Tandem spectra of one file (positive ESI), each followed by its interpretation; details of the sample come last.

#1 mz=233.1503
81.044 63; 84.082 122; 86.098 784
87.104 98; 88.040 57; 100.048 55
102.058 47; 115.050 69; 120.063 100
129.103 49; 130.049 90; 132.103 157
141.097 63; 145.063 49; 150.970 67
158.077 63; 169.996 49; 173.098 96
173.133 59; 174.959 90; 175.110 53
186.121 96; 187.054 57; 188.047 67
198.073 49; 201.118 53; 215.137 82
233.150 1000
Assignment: Ion formula probably C10H21N2O4+. Retention time: 38 s.

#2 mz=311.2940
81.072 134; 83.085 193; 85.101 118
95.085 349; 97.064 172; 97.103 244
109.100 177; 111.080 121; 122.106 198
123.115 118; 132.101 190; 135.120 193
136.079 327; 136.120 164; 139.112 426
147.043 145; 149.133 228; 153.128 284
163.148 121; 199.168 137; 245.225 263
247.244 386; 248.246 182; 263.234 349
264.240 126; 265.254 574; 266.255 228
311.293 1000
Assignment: Precursor loses C2H6O to 265.254. By mass alone: 153.128 C10H17O+, 95.085 C7H11+, 85.101 C6H13+, 83.085 C6H11+. Retention time: 38 s.

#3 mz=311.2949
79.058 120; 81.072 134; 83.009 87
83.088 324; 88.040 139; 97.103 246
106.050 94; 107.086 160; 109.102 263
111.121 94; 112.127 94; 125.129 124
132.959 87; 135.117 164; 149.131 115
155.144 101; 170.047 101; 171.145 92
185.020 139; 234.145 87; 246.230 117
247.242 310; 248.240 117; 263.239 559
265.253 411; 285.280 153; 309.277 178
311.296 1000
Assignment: Precursor loses C2H6O to 265.253. By mass alone: 155.144 C10H19O+, 107.086 C8H11+, 106.050 C3H8NO3+. Retention time: 39 s.

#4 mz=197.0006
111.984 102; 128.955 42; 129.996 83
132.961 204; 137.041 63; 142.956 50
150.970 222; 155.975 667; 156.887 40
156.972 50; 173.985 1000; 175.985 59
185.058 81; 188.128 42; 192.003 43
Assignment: Reads as inorganic or metal-containing ion. Retention time: 39 s.

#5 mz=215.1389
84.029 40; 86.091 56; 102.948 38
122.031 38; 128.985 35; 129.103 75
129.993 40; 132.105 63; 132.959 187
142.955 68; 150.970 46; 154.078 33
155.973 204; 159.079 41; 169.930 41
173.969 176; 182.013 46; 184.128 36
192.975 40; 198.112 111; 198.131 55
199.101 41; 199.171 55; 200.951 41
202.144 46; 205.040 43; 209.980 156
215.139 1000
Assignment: Ion formula probably C10H19N2O3+. This scan alone may not settle the call. Retention time: 39 s.

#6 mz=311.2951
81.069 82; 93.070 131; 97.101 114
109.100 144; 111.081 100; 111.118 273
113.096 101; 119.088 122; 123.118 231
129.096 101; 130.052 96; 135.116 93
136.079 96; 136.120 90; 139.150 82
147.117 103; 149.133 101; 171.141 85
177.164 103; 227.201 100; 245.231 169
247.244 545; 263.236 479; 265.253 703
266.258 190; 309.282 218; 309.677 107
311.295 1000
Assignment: Ion C20H39O2+, likely [M+H]+ of C20H38O2; structure open. Retention time: 39 s.

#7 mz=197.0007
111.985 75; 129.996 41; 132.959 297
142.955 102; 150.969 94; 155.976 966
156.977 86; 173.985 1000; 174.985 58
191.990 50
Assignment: Reads as inorganic or metal-containing ion. Retention time: 40 s.

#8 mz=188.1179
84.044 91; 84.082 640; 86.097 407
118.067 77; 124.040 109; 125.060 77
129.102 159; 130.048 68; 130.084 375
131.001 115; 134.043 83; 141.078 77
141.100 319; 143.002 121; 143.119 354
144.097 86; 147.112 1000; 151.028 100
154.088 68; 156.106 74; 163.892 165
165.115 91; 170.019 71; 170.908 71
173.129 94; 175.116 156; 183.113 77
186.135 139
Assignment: By mass alone: 86.097 C5H12N+, 84.082 C5H10N+. Often a marker: 86.097 (leucine or isoleucine immonium), 84.082 (lysine or pipecolate immonium); isomers are possible. Retention time: 40 s.

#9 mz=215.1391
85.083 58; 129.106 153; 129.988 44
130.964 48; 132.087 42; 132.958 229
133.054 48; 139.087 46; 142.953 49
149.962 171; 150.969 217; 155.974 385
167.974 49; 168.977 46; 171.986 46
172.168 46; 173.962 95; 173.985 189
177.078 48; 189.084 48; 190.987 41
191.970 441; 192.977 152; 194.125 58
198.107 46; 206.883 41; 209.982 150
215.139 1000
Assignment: Ion formula probably C10H19N2O3+. This scan alone may not settle the call. Much of the strong signal is not assigned to this ion. Retention time: 40 s.

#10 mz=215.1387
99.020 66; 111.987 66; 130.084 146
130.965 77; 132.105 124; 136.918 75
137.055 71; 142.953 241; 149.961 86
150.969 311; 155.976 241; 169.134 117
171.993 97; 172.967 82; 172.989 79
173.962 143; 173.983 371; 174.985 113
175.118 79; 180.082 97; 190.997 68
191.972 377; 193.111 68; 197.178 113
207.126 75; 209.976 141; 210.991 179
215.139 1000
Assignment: Ion formula probably C10H19N2O3+. This scan alone may not settle the call. Much of the strong signal is not assigned to this ion. Retention time: 41 s.

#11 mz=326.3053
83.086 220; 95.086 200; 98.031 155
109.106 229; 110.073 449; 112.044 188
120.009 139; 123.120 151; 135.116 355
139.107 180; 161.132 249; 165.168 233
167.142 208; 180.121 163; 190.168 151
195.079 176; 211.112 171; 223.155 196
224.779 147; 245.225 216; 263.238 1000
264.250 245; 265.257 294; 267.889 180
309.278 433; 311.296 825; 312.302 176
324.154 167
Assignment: Composition C20H40NO2+; not identified further. Retention time: 41 s.

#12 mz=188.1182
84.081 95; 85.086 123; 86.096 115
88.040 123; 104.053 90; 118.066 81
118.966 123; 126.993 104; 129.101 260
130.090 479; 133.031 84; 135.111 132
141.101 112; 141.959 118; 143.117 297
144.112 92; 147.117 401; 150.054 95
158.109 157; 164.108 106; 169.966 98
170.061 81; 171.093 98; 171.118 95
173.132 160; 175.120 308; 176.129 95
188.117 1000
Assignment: Precursor loses NH3 to 171.093, CH2O to 158.109. By mass alone: 147.117 C11H15+, 118.066 C8H8N+, 86.096 C5H12N+, 84.081 C5H10N+. Often a marker: 86.096 (leucine or isoleucine immonium), 84.081 (lysine or pipecolate immonium); isomers are possible. Retention time: 42 s.

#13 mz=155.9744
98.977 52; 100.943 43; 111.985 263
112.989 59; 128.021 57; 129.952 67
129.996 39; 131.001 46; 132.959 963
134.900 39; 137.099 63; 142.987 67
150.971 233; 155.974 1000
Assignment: Reads as inorganic or metal-containing ion. Retention time: 43 s.

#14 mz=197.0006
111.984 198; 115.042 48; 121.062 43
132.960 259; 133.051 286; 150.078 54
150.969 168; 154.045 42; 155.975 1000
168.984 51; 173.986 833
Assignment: Reads as inorganic or metal-containing ion. Retention time: 43 s.

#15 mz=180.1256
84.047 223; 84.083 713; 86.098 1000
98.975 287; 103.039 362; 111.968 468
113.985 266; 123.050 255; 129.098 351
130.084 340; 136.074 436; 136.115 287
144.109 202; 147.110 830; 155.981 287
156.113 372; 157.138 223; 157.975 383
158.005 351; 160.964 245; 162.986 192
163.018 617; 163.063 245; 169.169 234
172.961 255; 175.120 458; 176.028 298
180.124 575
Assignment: Unassigned. Retention time: 43 s.

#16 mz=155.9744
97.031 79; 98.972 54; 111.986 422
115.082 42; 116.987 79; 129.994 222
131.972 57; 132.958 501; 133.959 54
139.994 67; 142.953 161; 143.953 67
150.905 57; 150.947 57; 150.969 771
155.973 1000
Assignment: Reads as inorganic or metal-containing ion. Retention time: 44 s.

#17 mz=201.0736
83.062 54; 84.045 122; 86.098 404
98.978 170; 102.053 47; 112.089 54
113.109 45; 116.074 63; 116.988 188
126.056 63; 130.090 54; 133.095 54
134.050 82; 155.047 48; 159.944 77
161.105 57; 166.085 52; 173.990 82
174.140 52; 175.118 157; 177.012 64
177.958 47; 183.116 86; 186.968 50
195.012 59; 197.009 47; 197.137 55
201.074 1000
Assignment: By mass alone: 126.056 C6H8NO2+, 84.045 C4H6NO+. Often a marker: 84.045 (glutamate or glutamine fragment); isomers are possible. Retention time: 44 s.

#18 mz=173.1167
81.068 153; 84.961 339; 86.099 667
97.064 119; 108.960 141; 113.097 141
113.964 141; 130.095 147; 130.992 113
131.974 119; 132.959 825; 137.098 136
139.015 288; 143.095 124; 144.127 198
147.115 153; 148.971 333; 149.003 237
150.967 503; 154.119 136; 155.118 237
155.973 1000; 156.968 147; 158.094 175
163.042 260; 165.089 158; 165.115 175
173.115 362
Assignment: Precursor loses C2H4O2 to 113.097. By mass alone: 113.097 C7H13O+. Retention time: 44 s.

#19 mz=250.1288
105.027 55; 116.070 68 [C5H10NO2+ loss of C5H10O4]; 126.054 148 [C6H8NO2+ loss of C4H12O4]
127.087 52; 136.077 115; 138.054 319
144.064 156; 155.981 52; 162.078 124
168.064 95; 183.122 48; 185.093 56
185.120 53; 186.076 261 [C8H12NO4+ loss of C2H8O2]; 187.047 61
202.110 63; 203.064 50; 204.088 1000 [C8H14NO5+ loss of C2H6O]
205.091 81; 206.093 47; 207.017 77
209.029 68; 218.114 47; 227.101 69
229.116 50; 237.055 50; 247.026 50
248.157 50
Assignment: Ion C10H20NO6+, likely [M+H]+ of C10H19NO6; structure open. Class: Organooxygen compounds. Retention time: 45 s.
Ranked candidates for C10H19NO6 [M+H]+: CCOC1OC(CO)C(O)C(O)C1NC(C)=O, p=39% | COC1OC(CO)C(O)C(OC)C1NC(C)=O, p=21% | not listed, p=40%

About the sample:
Source: Mus musculus
Mass spectrometer: maXis
Preparation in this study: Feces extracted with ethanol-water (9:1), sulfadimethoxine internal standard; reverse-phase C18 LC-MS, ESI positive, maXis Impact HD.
Sample metadata: material: feces; health: NASH, obesity, HCC; treatment: high-fat diet; method: reverse phase C18, ESI positive, maXis Impact HD; antibiotics: none; strain: C57Bl/6; extract: ethanol-water (9:1); time: 11 months; genotype: wild type
Study: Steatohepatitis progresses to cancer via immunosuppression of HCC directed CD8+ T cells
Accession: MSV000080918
